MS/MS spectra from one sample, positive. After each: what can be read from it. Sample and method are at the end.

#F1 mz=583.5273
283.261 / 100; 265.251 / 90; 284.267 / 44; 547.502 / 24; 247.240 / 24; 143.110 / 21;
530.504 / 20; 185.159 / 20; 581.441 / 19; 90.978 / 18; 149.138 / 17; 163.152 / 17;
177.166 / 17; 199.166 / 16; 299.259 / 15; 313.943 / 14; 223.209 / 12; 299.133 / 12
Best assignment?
Ion C36H71O5+, likely [M+H]+ of C36H70O5; structure open. Eluted at 9.4 min.

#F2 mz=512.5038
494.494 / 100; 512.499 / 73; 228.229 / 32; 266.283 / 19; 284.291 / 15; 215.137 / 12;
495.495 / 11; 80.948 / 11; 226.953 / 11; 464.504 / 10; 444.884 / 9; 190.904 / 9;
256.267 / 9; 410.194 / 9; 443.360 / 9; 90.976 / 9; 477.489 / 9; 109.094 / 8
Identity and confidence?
Precursor loses H2O to 494.494. No formula scored well. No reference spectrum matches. Eluted at 9.4 min.

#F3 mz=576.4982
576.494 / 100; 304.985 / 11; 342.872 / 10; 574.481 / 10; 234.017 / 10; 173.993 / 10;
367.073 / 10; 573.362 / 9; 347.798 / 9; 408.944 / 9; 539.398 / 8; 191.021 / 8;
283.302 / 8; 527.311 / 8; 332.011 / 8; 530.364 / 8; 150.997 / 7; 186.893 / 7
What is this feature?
The ion is C34H67NNaO4+. This ion alone may not settle the call. Eluted at 9.4 min.

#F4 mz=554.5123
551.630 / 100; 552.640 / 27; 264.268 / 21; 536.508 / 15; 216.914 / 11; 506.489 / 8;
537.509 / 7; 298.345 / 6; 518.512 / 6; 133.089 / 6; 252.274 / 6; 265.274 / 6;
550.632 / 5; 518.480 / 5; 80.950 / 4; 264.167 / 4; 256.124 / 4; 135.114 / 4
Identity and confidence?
Tentative composition C34H68NO4+. Much of the strong signal is not assigned to this ion. Eluted at 9.4 min.

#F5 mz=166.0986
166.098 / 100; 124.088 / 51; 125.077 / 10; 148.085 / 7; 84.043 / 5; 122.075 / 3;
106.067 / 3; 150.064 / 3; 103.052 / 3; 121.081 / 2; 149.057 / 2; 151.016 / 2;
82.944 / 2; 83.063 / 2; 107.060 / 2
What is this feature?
Ion C8H12N3O+, likely [M+H]+ of C8H11N3O; structure open. A better scan would help confirm this. Confidence 0.73. Eluted at 9.4 min.
Fragment ions: 166.098: precursor; 124.088: C6H10N3+ loss of C2H2O
Candidates for C8H11N3O [M+H]+, with the chance of each: N-(2,5-dimethylpyrimidin-4-yl)acetamide, CC(=O)Nc1nc(C)ncc1C (in silico) (6%); N-(2,6-dimethylpyrimidin-4-yl)acetamide, CC(=O)Nc1cc(C)nc(C)n1 (in silico) (4%); N-(4,6-dimethylpyrimidin-2-yl)acetamide, CC(=O)Nc1nc(C)cc(C)n1 (4%); other (86%)

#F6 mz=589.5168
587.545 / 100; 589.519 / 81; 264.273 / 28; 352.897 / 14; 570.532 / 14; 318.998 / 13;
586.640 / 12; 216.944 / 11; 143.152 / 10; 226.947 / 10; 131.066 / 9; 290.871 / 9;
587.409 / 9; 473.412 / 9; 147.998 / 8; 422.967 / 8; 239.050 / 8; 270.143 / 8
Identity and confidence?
Tentative composition C38H69O4+. A better scan would help confirm this. Much of the strong signal is not assigned to this ion. Eluted at 9.4 min.

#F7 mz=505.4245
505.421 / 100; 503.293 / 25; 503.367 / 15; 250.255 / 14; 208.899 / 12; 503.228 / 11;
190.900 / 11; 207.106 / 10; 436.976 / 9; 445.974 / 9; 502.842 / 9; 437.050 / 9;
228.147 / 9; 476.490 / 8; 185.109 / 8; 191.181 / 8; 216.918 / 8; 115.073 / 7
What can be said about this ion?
Tentative composition C30H58NaO4+. This ion alone may not settle the call. Eluted at 9.5 min.

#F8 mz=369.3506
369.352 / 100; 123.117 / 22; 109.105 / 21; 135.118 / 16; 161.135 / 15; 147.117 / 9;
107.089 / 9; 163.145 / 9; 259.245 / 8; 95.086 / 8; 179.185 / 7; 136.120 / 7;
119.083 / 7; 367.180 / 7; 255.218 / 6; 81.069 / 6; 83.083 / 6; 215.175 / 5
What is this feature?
Tentative composition C27H45+. Eluted at 9.5 min.

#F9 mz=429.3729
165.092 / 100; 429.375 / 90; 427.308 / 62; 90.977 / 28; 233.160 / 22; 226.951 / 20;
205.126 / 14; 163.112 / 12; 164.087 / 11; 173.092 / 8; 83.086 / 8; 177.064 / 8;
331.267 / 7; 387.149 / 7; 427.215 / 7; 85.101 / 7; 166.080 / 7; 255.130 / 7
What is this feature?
The ion is C29H49O2+. Eluted at 9.5 min.

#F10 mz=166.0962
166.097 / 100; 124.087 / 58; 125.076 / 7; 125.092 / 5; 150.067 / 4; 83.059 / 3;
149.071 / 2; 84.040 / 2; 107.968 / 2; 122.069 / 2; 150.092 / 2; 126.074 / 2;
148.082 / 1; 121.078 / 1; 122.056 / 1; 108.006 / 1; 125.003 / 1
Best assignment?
Tentative composition C8H12N3O+. A better scan would help confirm this. Confidence 0.71. Eluted at 9.5 min.
Fragment ions: 166.097: precursor; 150.067: C7H8N3O+ loss of CH4; 149.071: C8H9N2O+ loss of NH3; 124.087: C6H10N3+ loss of C2H2O

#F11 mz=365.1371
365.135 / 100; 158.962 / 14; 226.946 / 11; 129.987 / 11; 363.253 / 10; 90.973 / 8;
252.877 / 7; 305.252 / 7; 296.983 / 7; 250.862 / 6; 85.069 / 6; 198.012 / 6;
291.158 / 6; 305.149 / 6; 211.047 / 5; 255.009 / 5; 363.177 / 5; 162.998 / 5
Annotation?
Tentative composition C20H22NaO5+. A better scan would help confirm this. Eluted at 9.5 min.

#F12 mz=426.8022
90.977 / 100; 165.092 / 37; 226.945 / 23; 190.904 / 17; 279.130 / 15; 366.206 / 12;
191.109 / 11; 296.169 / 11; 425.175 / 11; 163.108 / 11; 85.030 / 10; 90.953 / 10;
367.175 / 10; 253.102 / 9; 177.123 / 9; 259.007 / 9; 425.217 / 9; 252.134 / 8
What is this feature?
Low-mass fragments fit 165.092 C10H13O2+, 85.030 C4H5O2+. No formula scored well. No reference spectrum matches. Eluted at 9.5 min.

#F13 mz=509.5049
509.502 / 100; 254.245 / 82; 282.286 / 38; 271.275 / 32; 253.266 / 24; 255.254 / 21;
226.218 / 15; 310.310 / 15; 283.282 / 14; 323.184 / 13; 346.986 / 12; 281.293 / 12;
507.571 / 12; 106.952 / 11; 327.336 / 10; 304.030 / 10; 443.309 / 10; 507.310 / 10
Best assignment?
The ion is C32H65N2O2+. A better scan would help confirm this. Eluted at 9.6 min.

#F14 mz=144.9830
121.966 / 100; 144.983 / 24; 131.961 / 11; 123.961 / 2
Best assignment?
Tentative composition C5H2N2NaS+. This spectrum alone may not be enough to confirm it. Much of the strong signal is not assigned to this ion. Eluted at 9.6 min.

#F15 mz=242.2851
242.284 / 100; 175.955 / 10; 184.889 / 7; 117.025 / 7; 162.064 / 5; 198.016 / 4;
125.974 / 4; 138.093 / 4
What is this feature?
Tentative composition C16H36N+. Eluted at 9.6 min.

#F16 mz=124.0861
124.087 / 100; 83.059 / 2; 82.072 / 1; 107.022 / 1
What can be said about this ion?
The ion is C6H10N3+. A better scan would help confirm this. Confidence 0.96. Eluted at 9.6 min.
Fragment ions: 124.087: precursor; 83.059: C4H7N2+ loss of C2H3N

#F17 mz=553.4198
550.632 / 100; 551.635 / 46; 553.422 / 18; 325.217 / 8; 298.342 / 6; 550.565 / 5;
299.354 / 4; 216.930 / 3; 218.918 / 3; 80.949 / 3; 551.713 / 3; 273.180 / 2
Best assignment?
Tentative composition C34H58NaO4+. A better scan would help confirm this. Much of the strong signal is not assigned to this ion. Eluted at 9.6 min.

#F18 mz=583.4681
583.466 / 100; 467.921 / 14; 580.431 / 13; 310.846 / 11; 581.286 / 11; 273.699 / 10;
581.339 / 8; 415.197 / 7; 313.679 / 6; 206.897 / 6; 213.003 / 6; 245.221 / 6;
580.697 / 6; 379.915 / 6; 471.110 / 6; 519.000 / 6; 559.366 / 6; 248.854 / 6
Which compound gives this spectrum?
Tentative composition C36H64NaO4+. This ion alone may not settle the call. Eluted at 9.7 min.

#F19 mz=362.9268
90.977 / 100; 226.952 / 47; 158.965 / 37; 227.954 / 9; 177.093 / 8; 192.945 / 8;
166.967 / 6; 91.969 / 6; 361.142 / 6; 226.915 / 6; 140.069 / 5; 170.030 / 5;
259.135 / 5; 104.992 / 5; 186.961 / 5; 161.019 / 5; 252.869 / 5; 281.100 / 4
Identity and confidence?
Likely inorganic or metal-containing ion. Confidence 0.80. Eluted at 9.7 min.

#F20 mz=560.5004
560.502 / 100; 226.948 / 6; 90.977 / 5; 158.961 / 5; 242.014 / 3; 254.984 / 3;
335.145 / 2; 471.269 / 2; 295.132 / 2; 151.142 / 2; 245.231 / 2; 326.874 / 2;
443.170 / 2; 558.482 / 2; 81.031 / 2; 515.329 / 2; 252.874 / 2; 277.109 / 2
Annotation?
Tentative composition C36H66NO3+. A better scan would help confirm this. Eluted at 9.7 min.

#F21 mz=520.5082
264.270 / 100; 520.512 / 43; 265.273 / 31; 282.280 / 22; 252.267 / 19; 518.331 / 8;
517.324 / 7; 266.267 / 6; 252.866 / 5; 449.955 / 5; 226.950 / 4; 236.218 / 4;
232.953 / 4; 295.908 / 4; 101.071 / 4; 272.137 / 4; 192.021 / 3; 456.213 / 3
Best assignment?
The ion is C34H66NO2+. Likely class: Sphingolipids. A better scan would help confirm this. Confidence 0.98. Eluted at 9.7 min.
Fragment ions: 520.512: precursor; 282.280: C18H36NO+; 264.270: C18H34N+

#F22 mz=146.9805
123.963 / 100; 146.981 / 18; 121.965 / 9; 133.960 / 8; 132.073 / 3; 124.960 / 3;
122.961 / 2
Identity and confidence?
Likely inorganic or metal-containing ion. Confidence 0.80. Eluted at 9.7 min.

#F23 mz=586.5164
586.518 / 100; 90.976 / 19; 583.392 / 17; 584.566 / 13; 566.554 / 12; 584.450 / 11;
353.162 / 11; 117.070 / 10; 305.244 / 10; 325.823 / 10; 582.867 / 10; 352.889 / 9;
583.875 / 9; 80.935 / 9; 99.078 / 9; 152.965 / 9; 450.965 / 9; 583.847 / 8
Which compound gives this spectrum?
The ion is C36H69NNaO3+. This ion alone may not settle the call. Eluted at 9.8 min.

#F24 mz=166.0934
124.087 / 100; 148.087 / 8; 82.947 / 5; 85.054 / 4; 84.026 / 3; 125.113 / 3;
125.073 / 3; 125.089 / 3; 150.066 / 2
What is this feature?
Tentative composition C10H13O2+. What was isolated is the M+1 isotope of that ion. Eluted at 9.8 min.

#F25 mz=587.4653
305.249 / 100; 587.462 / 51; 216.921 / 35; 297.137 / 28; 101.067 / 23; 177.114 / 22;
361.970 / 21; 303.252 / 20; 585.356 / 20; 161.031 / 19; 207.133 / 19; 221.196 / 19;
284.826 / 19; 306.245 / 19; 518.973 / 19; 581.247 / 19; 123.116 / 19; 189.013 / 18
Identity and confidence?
Tentative composition C37H63O5+. A better scan would help confirm this. Eluted at 9.8 min.

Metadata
Organism or sample type: Homo sapiens
Instrument: impact
Preparation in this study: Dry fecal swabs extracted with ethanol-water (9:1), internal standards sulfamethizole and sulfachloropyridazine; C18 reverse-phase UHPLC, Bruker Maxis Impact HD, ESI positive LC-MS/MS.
Extract: ethanol-water (9:1)
Material: feces
Clinical group: healthy
Time: day 0
Method: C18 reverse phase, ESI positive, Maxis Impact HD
Title: Malawi Legume Study
Accession: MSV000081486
